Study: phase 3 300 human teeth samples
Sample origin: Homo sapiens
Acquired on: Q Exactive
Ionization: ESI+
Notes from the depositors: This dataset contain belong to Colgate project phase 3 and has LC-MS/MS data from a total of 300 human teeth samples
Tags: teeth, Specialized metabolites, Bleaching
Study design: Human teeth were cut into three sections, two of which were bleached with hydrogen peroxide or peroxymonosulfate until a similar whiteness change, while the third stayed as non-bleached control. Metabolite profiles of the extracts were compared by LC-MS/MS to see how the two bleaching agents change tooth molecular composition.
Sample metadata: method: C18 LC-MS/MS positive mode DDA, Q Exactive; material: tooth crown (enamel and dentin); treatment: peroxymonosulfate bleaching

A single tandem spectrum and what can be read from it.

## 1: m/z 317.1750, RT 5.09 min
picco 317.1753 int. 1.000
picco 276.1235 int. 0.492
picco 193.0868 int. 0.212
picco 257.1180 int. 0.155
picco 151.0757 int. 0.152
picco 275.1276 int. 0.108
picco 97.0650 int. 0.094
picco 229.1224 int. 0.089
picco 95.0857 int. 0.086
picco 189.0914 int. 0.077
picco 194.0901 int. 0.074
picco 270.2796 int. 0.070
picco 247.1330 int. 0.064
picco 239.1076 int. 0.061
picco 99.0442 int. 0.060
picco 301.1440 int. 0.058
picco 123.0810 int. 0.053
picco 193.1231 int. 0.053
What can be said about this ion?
Likely formula C19H24O4 ([M+H]+, ion C19H25O4+).
Fragment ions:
  95.0857: C7H11+
  97.0650: C6H9O+
  99.0442: C5H7O2+
  151.0757: C9H11O2+ (loss of C10H14O2)
  189.0914: C12H13O2+ (loss of C7H12O2)
  193.0868: C11H13O3+ (loss of C8H12O)
  193.1231: C12H17O2+ (loss of C7H8O2)
  229.1224: C15H17O2+ (loss of C4H8O2)
  239.1076: C16H15O2+ (loss of C3H10O2)
  247.1330: C15H19O3+ (loss of C4H6O)
  257.1180: C16H17O3+ (loss of C3H8O)
  275.1276: C16H19O4+ (loss of C3H6)
  301.1440: C18H21O4+ (loss of CH4)
  317.1753: precursor
